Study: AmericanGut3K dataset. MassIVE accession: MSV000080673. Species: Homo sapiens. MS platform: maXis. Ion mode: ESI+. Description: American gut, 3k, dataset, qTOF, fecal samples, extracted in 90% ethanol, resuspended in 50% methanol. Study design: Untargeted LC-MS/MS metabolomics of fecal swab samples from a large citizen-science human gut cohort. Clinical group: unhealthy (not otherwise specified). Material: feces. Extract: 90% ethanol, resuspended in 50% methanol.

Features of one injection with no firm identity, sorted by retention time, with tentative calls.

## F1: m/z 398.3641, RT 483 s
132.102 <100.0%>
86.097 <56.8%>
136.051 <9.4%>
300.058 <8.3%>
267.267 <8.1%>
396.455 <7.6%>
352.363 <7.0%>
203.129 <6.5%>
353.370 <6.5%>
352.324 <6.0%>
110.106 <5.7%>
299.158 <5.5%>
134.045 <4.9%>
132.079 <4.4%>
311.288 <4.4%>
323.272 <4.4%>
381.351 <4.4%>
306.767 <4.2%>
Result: Tentatively 4-methyl-2-(octadecanoylamino)pentanoic acid, CCCCCCCCCCCCCCCCCC(=O)NC(CC(C)C)C(=O)O or a related isomer (C24H47NO3, [M+H]+). This scan alone may not settle the call.
Peak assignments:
- 267.267 = C18H35O+ (loss of C6H13NO2)
- 132.102 = C6H14NO2+
- 86.097 = C5H12N+
Candidates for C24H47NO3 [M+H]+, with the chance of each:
- 0.19 4-methyl-2-(octadecanoylamino)pentanoic acid, CCCCCCCCCCCCCCCCCC(=O)NC(CC(C)C)C(=O)O
- 0.81 something else

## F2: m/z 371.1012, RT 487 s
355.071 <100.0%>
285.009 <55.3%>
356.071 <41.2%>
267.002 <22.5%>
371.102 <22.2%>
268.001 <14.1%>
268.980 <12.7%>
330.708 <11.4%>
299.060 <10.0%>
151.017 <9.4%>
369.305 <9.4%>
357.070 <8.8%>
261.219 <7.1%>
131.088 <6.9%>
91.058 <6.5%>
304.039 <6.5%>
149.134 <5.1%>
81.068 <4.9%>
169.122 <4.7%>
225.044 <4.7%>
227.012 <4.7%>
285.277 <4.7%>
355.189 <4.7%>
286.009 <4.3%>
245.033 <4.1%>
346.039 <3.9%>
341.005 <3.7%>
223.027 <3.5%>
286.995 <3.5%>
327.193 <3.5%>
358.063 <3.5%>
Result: Likely siloxane background ion.

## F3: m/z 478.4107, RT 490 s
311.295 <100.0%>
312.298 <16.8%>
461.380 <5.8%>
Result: Composition C26H56NO6+; not identified further. Some main peaks are unassigned, so the spectrum may be mixed.

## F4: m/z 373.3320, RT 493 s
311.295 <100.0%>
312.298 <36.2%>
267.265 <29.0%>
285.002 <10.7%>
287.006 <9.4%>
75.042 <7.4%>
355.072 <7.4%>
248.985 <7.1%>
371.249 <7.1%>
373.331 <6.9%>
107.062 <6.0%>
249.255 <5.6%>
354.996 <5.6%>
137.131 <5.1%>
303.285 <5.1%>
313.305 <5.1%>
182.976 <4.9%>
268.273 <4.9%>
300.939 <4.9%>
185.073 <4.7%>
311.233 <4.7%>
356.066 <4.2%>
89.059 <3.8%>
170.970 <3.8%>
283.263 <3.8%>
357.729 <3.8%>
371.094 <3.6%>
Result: Composition C22H45O4+; not identified further. This scan alone may not settle the call.

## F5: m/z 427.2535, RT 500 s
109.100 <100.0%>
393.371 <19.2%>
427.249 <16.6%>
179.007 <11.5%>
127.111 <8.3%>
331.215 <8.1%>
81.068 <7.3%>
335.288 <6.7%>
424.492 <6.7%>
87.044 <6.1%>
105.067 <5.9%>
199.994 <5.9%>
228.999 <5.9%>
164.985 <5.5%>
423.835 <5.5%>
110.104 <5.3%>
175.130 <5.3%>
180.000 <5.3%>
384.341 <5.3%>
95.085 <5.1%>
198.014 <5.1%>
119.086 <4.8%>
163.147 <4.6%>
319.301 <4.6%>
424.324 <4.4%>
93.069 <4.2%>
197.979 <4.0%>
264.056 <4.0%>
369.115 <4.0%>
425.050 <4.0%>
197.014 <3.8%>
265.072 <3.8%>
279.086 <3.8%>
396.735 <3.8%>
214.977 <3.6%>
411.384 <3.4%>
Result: Ion formula probably C19H39O10+.
Peak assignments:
- 427.249 = C19H39O10+ (precursor)
- 163.147 = C12H19+
- 127.111 = C8H15O+
- 109.100 = C8H13+
- 95.085 = C7H11+
- 93.069 = C7H9+
- 87.044 = C4H7O2+
Candidates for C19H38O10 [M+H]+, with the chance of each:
- 0.22 CCC(CC(O)CC(C)OC(C)=O)OC(CO)COC(CO)COC(CO)CO
- 0.09 CCC(CC(O)CC(C)OC(C)=O)OCC(CO)OCC(O)COCC(O)CO
- 0.04 19-hydroperoxyperoxyperoxyperoxynonadecanoic acid, O=C(O)CCCCCCCCCCCCCCCCCCOOOOOOOO
- 0.65 something else

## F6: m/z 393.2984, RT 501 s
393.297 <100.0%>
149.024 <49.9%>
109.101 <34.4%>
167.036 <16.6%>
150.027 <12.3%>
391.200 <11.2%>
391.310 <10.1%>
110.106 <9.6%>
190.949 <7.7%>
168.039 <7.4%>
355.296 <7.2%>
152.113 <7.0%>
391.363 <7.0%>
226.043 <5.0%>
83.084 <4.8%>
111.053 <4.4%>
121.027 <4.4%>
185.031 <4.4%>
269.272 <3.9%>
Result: Ion formula probably C24H41O4+. This scan alone may not settle the call.

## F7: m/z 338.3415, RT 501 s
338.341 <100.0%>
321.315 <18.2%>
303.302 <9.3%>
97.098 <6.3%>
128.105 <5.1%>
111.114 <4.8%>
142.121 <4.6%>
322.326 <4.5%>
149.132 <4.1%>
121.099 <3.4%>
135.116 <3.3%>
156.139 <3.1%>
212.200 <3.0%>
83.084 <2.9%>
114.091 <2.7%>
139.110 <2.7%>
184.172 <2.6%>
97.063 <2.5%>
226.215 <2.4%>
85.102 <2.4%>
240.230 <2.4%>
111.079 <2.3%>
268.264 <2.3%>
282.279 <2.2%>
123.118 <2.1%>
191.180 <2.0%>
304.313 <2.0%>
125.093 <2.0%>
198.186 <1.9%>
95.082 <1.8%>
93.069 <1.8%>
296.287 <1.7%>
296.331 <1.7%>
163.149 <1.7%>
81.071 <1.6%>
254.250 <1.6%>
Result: Composition C22H44NO+; not identified further. This scan alone may not settle the call.

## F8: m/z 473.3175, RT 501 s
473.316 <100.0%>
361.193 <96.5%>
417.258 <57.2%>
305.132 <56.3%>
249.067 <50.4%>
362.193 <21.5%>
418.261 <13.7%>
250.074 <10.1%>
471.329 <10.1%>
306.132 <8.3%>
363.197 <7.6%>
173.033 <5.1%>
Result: Ion C29H46O3P+, likely [M+H]+ of C29H45O3P; structure open.

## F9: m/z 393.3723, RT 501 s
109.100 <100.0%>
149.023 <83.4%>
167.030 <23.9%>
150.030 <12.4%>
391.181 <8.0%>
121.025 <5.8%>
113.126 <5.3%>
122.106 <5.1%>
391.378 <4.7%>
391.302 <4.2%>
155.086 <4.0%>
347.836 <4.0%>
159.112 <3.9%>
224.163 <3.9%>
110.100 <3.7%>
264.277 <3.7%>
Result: Ion formula probably C26H49O2+. This scan alone may not settle the call.

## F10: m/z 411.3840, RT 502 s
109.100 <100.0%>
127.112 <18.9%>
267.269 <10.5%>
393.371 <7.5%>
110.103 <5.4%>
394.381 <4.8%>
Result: Ion C26H51O3+, likely [M+H]+ of C26H50O3; structure open. This scan alone may not settle the call.
Peak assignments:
- 393.371 = C26H49O2+ (loss of H2O)
- 127.112 = C8H15O+
- 109.100 = C8H13+
Candidates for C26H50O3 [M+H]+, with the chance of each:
- 0.13 4-(oxolan-2-yl)butan-2-yl octadecanoate, CCCCCCCCCCCCCCCCCC(=O)OC(C)CCC1CCCO1
- 0.87 something else

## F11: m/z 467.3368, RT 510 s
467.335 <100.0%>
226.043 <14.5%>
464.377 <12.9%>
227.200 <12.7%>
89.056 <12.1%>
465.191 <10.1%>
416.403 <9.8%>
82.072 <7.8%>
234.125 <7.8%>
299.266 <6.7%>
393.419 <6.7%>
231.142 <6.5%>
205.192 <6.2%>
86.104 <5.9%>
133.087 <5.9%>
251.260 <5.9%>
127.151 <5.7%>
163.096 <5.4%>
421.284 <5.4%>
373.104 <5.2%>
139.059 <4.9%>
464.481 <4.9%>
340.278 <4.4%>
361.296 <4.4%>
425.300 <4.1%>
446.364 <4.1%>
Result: Ion formula probably C27H47O6+. This scan alone may not settle the call.

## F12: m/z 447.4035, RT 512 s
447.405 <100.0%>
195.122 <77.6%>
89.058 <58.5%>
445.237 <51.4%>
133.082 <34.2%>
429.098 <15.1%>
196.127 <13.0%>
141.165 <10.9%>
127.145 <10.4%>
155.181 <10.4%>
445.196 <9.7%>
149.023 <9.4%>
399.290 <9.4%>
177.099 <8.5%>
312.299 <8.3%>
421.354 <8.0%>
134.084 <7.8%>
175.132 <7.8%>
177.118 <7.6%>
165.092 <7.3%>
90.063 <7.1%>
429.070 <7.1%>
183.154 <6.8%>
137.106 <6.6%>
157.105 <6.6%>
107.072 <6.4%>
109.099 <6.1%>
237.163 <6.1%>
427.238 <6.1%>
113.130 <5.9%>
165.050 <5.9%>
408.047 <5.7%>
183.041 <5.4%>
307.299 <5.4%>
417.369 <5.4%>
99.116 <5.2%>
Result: Composition C26H55O5+; not identified further. This scan alone may not settle the call. Some main peaks are unassigned, so the spectrum may be mixed.

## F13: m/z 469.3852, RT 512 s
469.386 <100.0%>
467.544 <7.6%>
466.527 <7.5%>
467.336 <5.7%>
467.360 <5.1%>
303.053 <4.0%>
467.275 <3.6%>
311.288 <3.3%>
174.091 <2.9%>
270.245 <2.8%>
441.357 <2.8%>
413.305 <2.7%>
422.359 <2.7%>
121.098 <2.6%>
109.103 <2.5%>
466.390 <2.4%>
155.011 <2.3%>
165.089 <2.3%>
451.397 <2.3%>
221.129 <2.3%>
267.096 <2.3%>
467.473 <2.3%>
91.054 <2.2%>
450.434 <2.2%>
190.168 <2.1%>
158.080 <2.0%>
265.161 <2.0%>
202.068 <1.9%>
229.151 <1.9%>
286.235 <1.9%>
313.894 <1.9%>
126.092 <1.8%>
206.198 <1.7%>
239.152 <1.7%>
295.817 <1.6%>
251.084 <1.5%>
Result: By mass alone: 158.080 C7H12NO3+, 91.054 C7H7+. Often a marker: 91.054 (benzyl or tropylium); isomers are possible.

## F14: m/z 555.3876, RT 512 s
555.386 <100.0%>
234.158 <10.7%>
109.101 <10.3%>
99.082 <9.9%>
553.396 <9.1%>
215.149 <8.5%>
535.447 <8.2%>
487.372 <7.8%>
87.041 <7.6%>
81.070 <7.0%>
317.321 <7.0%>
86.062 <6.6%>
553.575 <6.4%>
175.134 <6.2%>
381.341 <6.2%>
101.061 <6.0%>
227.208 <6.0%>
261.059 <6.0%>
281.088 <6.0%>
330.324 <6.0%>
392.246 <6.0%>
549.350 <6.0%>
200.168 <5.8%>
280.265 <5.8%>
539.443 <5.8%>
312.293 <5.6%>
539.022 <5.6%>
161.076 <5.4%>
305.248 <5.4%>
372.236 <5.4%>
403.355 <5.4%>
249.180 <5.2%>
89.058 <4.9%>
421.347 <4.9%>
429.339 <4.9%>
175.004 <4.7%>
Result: Composition C29H56NaO8+; not identified further. This ion alone may not settle the call.

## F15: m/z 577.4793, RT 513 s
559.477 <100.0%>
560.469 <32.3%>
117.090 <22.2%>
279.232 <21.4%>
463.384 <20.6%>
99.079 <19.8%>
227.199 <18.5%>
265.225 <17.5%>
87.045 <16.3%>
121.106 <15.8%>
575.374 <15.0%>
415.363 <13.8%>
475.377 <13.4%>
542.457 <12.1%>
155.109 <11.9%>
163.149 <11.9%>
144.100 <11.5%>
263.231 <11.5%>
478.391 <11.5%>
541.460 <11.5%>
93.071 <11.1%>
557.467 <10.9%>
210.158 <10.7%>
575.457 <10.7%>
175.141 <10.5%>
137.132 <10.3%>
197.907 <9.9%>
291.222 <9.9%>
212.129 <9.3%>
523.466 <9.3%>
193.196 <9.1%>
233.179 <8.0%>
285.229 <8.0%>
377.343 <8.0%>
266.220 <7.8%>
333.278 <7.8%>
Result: By mass alone: 137.132 C10H17+, 117.090 C6H13O2+.

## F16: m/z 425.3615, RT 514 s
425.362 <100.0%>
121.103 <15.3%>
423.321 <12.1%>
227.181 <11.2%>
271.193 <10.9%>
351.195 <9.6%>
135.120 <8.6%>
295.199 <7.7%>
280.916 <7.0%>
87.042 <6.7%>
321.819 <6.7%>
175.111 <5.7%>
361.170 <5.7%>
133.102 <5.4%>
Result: Ion formula probably C26H49O4+. This scan alone may not settle the call.
